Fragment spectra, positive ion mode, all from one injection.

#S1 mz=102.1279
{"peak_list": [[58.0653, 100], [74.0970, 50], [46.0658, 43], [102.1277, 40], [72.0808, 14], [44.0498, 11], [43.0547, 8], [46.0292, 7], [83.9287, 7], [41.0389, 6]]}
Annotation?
[M+H]+ of C6H15N, probably Triethylamine, CCN(CC)CC. Likely class: Organonitrogen compounds. Confidence 0.80.
Structure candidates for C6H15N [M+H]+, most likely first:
- Triethylamine, CCN(CC)CC, p=0.80
- none of these, p=0.20
Peak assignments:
- 41.0389 = C3H5+ loss of C3H11N
- 43.0547 = C3H7+ loss of C3H9N
- 44.0498 = C2H6N+ loss of C4H10
- 46.0658 = C2H8N+ loss of C4H8
- 58.0653 = C3H8N+ loss of C3H8
- 72.0808 = C4H10N+ loss of C2H6
- 74.0970 = C4H12N+ loss of C2H4
- 102.1277 = C6H16N+ precursor

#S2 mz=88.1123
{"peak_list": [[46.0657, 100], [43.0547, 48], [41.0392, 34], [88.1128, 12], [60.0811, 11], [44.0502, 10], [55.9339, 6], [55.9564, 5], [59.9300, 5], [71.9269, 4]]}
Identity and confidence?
C5H14N+; most likely C5H13N as [M+H]+. No structure assigned. Confidence 0.89.
Structure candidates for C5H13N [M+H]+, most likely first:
- N-ethylpropan-1-amine, CCCNCC, p=0.16
- N,N-dimethylpropan-1-amine, CCCN(C)C, p=0.08
- N-ethylpropan-2-amine, CCNC(C)C, p=0.04
- methanidyl-methyl-propan-2-ylazanium, [CH2-][NH+](C)C(C)C, p=0.03
- none of these, p=0.69
Peak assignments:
- 41.0392 = C3H5+ loss of C2H9N
- 43.0547 = C3H7+ loss of C2H7N
- 44.0502 = C2H6N+ loss of C3H8
- 46.0657 = C2H8N+ loss of C3H6
- 60.0811 = C3H10N+ loss of C2H4
- 88.1128 = C5H14N+ precursor

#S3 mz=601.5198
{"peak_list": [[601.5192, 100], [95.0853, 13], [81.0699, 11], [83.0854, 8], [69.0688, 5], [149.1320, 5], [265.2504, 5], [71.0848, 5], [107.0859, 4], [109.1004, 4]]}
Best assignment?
C39H69O4+; most likely C39H70O5 as [M+H-H2O]+. No structure assigned. Likely class: Glycerolipids. Confidence 0.86.
Peak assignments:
- 71.0848 = C5H11+
- 81.0699 = C6H9+
- 83.0854 = C6H11+
- 95.0853 = C7H11+
- 107.0859 = C8H11+
- 109.1004 = C8H13+
- 149.1320 = C11H17+
- 601.5192 = C39H69O4+ precursor

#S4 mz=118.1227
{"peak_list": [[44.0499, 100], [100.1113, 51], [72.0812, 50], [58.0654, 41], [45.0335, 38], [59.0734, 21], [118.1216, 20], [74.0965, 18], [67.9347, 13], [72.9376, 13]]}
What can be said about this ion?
[M+H]+ of C6H15NO, probably N,N-Diethylethanolamine, CCN(CC)CCO. Likely class: Organonitrogen compounds. Confidence 0.77.
Structure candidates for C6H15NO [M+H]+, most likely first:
- N,N-Diethylethanolamine, CCN(CC)CCO, p=0.77
- none of these, p=0.23
Peak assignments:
- 44.0499 = C2H6N+ loss of C4H10O
- 45.0335 = C2H5O+ loss of C4H11N
- 58.0654 = C3H8N+ loss of C3H8O
- 72.0812 = C4H10N+ loss of C2H6O
- 74.0965 = C4H12N+ loss of C2H4O
- 100.1113 = C6H14N+ loss of H2O
- 118.1216 = C6H16NO+ precursor

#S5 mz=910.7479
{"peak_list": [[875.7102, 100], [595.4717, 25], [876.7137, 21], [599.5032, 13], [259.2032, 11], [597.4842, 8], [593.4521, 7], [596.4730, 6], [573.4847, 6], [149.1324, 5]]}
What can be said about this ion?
Tentative composition C57H100NO7+.
Peak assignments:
- 149.1324 = C11H17+
- 595.4717 = C39H63O4+
- 599.5032 = C39H67O4+
- 875.7102 = C57H95O6+ loss of H2O + NH3

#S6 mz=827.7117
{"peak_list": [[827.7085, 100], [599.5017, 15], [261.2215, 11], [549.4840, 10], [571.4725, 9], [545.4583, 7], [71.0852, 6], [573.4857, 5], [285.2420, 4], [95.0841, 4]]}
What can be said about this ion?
Fragments with one fitting formula: 71.0852 C5H11+. No confident formula. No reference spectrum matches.

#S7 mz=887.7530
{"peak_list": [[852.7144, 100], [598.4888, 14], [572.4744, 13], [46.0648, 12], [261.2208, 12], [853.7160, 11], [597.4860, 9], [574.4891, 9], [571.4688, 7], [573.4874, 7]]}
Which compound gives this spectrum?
Losses from the precursor: H2O + NH3 to 852.7144. Fragments with one fitting formula: 46.0648 C2H8N+. No confident formula. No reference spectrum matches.

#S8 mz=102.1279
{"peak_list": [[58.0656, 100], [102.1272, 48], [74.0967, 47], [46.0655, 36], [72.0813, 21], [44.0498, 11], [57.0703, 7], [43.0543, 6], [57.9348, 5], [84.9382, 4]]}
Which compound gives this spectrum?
[M+H]+ of C6H15N, probably Triethylamine, CCN(CC)CC. Likely class: Organonitrogen compounds. Confidence 0.80.
Structure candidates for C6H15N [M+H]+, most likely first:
- Triethylamine, CCN(CC)CC, p=0.80
- none of these, p=0.20
Peak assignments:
- 43.0543 = C3H7+ loss of C3H9N
- 44.0498 = C2H6N+ loss of C4H10
- 46.0655 = C2H8N+ loss of C4H8
- 57.0703 = C4H9+ loss of C2H7N
- 58.0656 = C3H8N+ loss of C3H8
- 72.0813 = C4H10N+ loss of C2H6
- 74.0967 = C4H12N+ loss of C2H4
- 102.1272 = C6H16N+ precursor

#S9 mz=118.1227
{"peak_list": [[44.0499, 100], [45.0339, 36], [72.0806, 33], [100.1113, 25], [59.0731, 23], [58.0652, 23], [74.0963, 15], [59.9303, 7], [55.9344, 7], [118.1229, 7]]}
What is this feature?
[M+H]+ of C6H15NO, probably N,N-Diethylethanolamine, CCN(CC)CCO. Likely class: Organonitrogen compounds. Confidence 0.77.
Structure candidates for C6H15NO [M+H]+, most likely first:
- N,N-Diethylethanolamine, CCN(CC)CCO, p=0.77
- none of these, p=0.23
Peak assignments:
- 44.0499 = C2H6N+ loss of C4H10O
- 45.0339 = C2H5O+ loss of C4H11N
- 58.0652 = C3H8N+ loss of C3H8O
- 72.0806 = C4H10N+ loss of C2H6O
- 74.0963 = C4H12N+ loss of C2H4O
- 100.1113 = C6H14N+ loss of H2O
- 118.1229 = C6H16NO+ precursor

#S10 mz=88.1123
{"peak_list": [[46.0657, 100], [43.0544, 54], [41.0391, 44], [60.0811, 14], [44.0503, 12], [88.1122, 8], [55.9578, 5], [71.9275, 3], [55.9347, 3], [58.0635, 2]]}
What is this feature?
C5H14N+; most likely C5H13N as [M+H]+. No structure assigned. Likely class: Organonitrogen compounds. Confidence 0.89.
Structure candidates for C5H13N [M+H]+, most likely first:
- N-ethylpropan-1-amine, CCCNCC, p=0.16
- N,N-dimethylpropan-1-amine, CCCN(C)C, p=0.08
- N-ethylpropan-2-amine, CCNC(C)C, p=0.04
- methanidyl-methyl-propan-2-ylazanium, [CH2-][NH+](C)C(C)C, p=0.03
- none of these, p=0.69
Peak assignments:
- 41.0391 = C3H5+ loss of C2H9N
- 43.0544 = C3H7+ loss of C2H7N
- 44.0503 = C2H6N+ loss of C3H8
- 46.0657 = C2H8N+ loss of C3H6
- 60.0811 = C3H10N+ loss of C2H4
- 88.1122 = C5H14N+ precursor

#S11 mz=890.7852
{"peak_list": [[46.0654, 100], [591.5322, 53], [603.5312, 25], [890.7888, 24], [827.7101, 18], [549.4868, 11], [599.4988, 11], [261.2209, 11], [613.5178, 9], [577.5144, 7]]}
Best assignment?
Tentative composition C55H104NO7+. The call may need more than this one scan. Confidence 0.63.
Peak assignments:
- 261.2209 = C18H29O+
- 549.4868 = C35H65O4+
- 591.5322 = C38H71O4+
- 827.7101 = C53H95O6+ loss of C2H9NO
- 890.7888 = C55H104NO7+ precursor

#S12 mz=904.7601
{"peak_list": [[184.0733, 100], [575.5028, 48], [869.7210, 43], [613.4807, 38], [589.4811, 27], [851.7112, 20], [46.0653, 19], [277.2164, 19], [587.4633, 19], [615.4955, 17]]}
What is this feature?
Losses from the precursor: H2O + NH3 to 869.7210. Fragments with one fitting formula: 46.0653 C2H8N+. No confident formula. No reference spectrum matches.

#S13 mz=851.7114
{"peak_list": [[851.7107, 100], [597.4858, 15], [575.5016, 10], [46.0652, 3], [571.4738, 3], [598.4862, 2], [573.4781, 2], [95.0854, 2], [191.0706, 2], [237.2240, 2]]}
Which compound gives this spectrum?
Tentative composition C53H96NaO6+.
Peak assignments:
- 95.0854 = C7H11+
- 191.0706 = C11H11O3+
- 851.7107 = C53H96NaO6+ precursor

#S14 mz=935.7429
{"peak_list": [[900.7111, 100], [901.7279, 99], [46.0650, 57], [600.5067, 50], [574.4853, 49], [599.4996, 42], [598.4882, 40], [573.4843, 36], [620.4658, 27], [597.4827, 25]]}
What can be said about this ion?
Fragments with one fitting formula: 46.0650 C2H8N+. No confident formula. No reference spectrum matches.

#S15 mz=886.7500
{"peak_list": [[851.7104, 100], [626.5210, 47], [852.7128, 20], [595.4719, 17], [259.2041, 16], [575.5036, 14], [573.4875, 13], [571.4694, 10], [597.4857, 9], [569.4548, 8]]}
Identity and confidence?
Tentative composition C55H100NO7+.
Peak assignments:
- 569.4548 = C37H61O4+
- 573.4875 = C37H65O4+
- 575.5036 = C37H67O4+
- 597.4857 = C39H65O4+
- 851.7104 = C55H95O6+ loss of H2O + NH3

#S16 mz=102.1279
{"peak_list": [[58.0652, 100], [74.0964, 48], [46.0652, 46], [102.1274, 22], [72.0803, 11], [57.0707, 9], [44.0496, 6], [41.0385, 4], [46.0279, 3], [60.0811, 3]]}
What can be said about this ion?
[M+H]+ of C6H15N, probably Triethylamine, CCN(CC)CC. Likely class: Organonitrogen compounds. Confidence 0.80.
Structure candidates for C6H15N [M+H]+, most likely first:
- Triethylamine, CCN(CC)CC, p=0.80
- none of these, p=0.20
Peak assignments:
- 41.0385 = C3H5+ loss of C3H11N
- 44.0496 = C2H6N+ loss of C4H10
- 46.0652 = C2H8N+ loss of C4H8
- 57.0707 = C4H9+ loss of C2H7N
- 58.0652 = C3H8N+ loss of C3H8
- 72.0803 = C4H10N+ loss of C2H6
- 74.0964 = C4H12N+ loss of C2H4
- 102.1274 = C6H16N+ precursor

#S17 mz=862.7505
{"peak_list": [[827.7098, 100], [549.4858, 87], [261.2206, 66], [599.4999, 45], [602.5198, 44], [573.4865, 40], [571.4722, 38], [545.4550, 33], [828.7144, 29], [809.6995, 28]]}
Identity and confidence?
C53H100NO7+; most likely C53H96O7 as [M+NH4]+. No structure assigned. Likely class: Glycerolipids. Confidence 0.93.
Peak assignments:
- 261.2206 = C18H29O+
- 545.4550 = C35H61O4+
- 549.4858 = C35H65O4+
- 573.4865 = C37H65O4+
- 809.6995 = C53H93O5+ loss of 2 H2O + NH3
- 827.7098 = C53H95O6+ loss of H2O + NH3

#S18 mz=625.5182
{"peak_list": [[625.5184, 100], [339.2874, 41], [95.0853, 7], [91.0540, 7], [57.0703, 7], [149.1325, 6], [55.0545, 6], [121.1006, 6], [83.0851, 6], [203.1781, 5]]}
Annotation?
Fragments with one fitting formula: 149.1325 C11H17+, 121.1006 C9H13+, 95.0853 C7H11+, 91.0540 C7H7+, 83.0851 C6H11+, 55.0545 C4H7+. No confident formula. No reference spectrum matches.

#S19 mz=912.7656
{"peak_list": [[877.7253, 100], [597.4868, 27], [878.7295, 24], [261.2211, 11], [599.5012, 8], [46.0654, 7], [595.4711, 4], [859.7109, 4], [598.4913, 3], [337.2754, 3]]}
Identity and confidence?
Tentative composition C57H102NO7+. Likely class: Glycerolipids. Confidence 0.78.
Peak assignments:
- 261.2211 = C18H29O+
- 595.4711 = C39H63O4+
- 597.4868 = C39H65O4+
- 599.5012 = C39H67O4+
- 877.7253 = C57H97O6+ loss of H2O + NH3

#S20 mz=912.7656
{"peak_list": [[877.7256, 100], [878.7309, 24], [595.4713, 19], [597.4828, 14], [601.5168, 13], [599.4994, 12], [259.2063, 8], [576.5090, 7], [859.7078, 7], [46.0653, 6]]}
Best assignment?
Tentative composition C57H102NO7+. Likely class: Glycerolipids. Confidence 0.78.
Peak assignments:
- 595.4713 = C39H63O4+
- 601.5168 = C39H69O4+
- 877.7256 = C57H97O6+ loss of H2O + NH3

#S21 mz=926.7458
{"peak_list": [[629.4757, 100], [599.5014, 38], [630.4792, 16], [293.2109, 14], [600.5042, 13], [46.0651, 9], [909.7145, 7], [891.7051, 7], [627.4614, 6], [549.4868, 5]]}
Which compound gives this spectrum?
Tentative composition C57H100NO8+.
Peak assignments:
- 293.2109 = C18H29O3+
- 549.4868 = C35H65O4+
- 599.5014 = C39H67O4+
- 627.4614 = C39H63O6+
- 629.4757 = C39H65O6+
- 891.7051 = C57H95O7+ loss of H2O + NH3
- 909.7145 = C57H97O8+ loss of NH3

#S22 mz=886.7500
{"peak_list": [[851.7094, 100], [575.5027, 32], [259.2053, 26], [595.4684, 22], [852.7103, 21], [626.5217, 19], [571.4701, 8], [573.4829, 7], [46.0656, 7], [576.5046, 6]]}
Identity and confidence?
Tentative composition C55H100NO7+.
Peak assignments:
- 259.2053 = C18H27O+
- 571.4701 = C37H63O4+
- 575.5027 = C37H67O4+
- 851.7094 = C55H95O6+ loss of H2O + NH3

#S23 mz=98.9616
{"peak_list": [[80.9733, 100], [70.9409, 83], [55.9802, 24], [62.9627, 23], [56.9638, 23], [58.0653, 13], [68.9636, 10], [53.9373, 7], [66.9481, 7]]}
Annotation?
Reads as inorganic or metal-containing ion. Confidence 0.80.

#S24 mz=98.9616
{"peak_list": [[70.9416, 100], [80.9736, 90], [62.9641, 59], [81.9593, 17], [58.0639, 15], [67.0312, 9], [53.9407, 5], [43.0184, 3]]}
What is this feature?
Reads as inorganic or metal-containing ion. Confidence 0.80.

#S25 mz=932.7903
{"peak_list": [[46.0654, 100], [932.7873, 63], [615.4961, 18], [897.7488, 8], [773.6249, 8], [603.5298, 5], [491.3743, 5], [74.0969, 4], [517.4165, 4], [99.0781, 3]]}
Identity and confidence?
Tentative composition C57H106NO8+. Confidence 0.66.
Peak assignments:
- 615.4961 = C39H67O5+
- 932.7873 = C57H106NO8+ precursor

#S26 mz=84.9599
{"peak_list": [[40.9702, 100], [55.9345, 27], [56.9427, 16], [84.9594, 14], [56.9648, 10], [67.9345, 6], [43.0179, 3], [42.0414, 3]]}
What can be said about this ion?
Reads as inorganic or metal-containing ion. Confidence 0.80.

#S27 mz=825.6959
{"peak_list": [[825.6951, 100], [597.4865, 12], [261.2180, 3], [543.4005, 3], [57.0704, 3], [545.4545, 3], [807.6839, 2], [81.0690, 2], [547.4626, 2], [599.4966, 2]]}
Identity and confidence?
C53H93O6+; most likely C53H92O6 as [M+H]+. No structure assigned. Confidence 0.76.
Peak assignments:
- 57.0704 = C4H9+
- 81.0690 = C6H9+
- 545.4545 = C35H61O4+
- 597.4865 = C39H65O4+
- 807.6839 = C53H91O5+ loss of H2O
- 825.6951 = C53H93O6+ precursor

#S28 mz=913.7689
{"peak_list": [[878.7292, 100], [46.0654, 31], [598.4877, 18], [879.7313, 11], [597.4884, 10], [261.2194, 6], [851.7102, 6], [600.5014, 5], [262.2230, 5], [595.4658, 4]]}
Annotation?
Tentative composition C57H102NO7+. What was isolated is the M+1 isotope of that ion.

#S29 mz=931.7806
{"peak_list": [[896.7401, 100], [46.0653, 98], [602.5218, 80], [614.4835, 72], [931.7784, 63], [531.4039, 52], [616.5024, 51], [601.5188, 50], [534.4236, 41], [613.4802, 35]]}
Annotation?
Losses from the precursor: H2O + NH3 to 896.7401. Fragments with one fitting formula: 46.0653 C2H8N+. No confident formula. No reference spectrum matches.

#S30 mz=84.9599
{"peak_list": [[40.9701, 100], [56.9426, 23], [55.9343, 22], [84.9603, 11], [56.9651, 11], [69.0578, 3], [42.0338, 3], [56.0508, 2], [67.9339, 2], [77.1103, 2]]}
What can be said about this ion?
Reads as inorganic or metal-containing ion. Confidence 0.80.

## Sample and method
Organism: Homo sapiens
Acquired on: 6545 Q-TOF LC/MS
Dose: 15 uL injection
Data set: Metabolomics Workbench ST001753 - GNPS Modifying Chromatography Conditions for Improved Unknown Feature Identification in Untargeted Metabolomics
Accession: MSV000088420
